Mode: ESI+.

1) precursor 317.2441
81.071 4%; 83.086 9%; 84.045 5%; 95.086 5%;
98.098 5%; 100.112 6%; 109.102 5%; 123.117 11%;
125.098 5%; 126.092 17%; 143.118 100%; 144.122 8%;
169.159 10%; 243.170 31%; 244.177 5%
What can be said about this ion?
Best ion formula, uncertain: C16H33N2O4+. Estimated probability 0.58. tR 304 s.
Fragment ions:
83.086 C6H11+
84.045 C4H6NO+
95.086 C7H11+
98.098 C6H12N+
100.112 C6H14N+
109.102 C8H13+
126.092 C7H12NO+
143.118 C7H15N2O+
169.159 C11H21O+
243.170 C12H23N2O3+
Candidates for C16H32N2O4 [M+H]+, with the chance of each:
0.10 CC(C)(C)OC(=O)NCCCCCCNC(=O)OC(C)(C)C
0.08 butyl N-[6-(butoxycarbonylamino)hexyl]carbamate, CCCCOC(=O)NCCCCCCNC(=O)OCCCC
0.07 butyl N-[5-(butoxycarbonylamino)-2-methylpentyl]carbamate, CCCCOC(=O)NCCCC(C)CNC(=O)OCCCC
0.75 other

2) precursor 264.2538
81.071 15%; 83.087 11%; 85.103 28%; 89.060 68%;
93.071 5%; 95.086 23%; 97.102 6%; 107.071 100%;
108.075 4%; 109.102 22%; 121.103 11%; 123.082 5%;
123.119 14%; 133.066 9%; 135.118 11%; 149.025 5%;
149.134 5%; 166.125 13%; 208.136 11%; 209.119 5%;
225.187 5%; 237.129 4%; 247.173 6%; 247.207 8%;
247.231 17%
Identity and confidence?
Low-mass fragments fit 107.071 C4H11O3+. tR 317 s.

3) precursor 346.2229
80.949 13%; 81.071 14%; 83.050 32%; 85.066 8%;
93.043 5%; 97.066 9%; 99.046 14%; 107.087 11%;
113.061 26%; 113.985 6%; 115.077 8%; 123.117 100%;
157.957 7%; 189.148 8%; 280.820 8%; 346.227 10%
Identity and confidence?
Best ion formula, uncertain: C17H32NO6+. Estimated probability 0.51. tR 261 s.
Fragment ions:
81.071 C6H9+
83.050 C5H7O+
85.066 C5H9O+
97.066 C6H9O+
107.087 C8H11+
346.227 precursor

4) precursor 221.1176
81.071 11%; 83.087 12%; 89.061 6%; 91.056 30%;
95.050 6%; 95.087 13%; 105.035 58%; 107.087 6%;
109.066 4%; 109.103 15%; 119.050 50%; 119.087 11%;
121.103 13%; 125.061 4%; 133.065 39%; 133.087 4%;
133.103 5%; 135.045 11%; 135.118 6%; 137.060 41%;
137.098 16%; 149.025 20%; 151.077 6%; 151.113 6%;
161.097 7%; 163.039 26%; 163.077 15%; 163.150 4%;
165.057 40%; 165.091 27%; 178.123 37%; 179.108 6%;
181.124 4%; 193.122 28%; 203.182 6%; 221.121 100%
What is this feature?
Losses from the precursor: CO to 193.122, C2H2O to 179.108, C2H4O2 to 161.097. Low-mass fragments fit 133.087 C6H13O3+, 107.087 C8H11+. tR 313 s.

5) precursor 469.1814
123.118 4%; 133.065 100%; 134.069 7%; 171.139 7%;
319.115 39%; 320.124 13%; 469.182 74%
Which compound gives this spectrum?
Best ion formula, uncertain: C24H30NaO8+. Estimated probability 0.54. tR 273 s.
Fragment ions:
133.065 C9H9O+
171.139 C10H19O2+
319.115 C15H20NaO6+
320.124 C15H21NaO6+•
469.182 precursor

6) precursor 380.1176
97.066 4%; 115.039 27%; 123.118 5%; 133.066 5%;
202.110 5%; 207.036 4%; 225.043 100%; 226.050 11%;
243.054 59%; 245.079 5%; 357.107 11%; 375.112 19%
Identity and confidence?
Likely siloxane background ion. Estimated probability 0.95. tR 223 s.

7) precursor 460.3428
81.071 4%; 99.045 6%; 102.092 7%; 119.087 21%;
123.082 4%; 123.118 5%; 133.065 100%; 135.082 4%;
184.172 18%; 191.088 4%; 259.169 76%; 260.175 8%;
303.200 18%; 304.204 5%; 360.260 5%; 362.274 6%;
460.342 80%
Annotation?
Best ion formula, uncertain: C28H46NO4+. Estimated probability 0.81. tR 276 s.
Fragment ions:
81.071 C6H9+
102.092 C5H12NO+
123.082 C8H11O+
133.065 C9H9O+
135.082 C9H11O+
259.169 C17H23O2+
460.342 precursor

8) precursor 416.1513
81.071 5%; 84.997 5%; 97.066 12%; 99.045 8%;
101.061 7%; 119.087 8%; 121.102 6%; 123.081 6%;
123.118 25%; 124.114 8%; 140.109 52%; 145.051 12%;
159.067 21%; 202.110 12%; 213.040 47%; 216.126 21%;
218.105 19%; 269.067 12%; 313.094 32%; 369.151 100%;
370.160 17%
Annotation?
Low-mass fragments fit 145.051 C7H5N4+, 123.081 C8H11O+, 121.102 C9H13+, 81.071 C6H9+. tR 212 s.

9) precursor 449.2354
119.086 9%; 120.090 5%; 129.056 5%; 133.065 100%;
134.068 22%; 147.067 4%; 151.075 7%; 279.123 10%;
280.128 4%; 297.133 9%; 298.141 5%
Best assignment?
Low-mass fragments fit 119.086 C9H11+. tR 294 s.

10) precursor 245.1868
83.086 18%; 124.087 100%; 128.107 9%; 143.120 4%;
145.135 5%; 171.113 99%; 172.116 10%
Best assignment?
Low-mass fragments fit 83.086 C6H11+. tR 210 s.

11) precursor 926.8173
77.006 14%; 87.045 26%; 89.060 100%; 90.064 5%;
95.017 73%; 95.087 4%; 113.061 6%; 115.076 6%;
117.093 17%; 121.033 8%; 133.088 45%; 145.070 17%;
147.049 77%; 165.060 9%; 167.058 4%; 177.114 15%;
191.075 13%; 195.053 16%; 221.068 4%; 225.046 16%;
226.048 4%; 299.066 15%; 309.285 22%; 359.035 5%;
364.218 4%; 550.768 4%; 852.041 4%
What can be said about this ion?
Low-mass fragments fit 115.076 C6H11O2+, 113.061 C6H9O2+, 89.060 C4H9O2+. Possible markers: 89.060 (polyethylene glycol unit). tR 348 s.

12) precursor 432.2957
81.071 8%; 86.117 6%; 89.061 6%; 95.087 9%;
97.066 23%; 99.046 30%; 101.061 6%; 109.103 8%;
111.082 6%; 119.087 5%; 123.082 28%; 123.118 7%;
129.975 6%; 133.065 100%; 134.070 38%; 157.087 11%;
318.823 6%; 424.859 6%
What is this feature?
Low-mass fragments fit 157.087 C8H13O3+. tR 274 s.

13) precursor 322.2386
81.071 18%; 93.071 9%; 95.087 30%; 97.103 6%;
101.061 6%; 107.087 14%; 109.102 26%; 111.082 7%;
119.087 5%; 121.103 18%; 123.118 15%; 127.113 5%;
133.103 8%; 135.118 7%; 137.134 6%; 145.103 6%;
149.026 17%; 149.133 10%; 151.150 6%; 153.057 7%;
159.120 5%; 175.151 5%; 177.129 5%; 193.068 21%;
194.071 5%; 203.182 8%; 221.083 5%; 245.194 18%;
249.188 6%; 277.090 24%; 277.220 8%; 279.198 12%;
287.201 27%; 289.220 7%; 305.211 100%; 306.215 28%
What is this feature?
Best ion formula, uncertain: C19H32NO3+. This ion alone may not settle the call. tR 313 s.

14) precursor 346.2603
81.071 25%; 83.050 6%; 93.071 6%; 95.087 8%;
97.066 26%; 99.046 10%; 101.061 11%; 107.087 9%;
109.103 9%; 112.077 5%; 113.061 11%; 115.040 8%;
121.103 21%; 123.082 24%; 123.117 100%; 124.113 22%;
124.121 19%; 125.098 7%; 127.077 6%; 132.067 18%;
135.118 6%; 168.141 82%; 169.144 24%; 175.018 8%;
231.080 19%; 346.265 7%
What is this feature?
Best ion formula, uncertain: C18H36NO5+. A better scan would help confirm this. tR 236 s.

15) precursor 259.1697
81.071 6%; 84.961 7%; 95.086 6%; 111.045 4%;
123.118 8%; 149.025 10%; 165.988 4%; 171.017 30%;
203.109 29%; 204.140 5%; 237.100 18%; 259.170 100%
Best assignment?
Best ion formula, uncertain: C17H23O2+. This ion alone may not settle the call. tR 286 s.

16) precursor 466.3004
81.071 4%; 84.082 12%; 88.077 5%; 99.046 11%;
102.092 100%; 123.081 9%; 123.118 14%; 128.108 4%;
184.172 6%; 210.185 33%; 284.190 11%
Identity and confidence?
Low-mass fragments fit 123.081 C8H11O+, 102.092 C5H12NO+. Tentative formulas, best first: C22H44NO9+, score 0.19. tR 202 s.

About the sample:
Listed for the study as a whole: Homo sapiens, environmental samples
MS platform: Orbitrap (Q-Exactive)
Preparation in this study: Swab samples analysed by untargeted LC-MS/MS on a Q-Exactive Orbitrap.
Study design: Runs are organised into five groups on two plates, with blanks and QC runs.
Material: swab
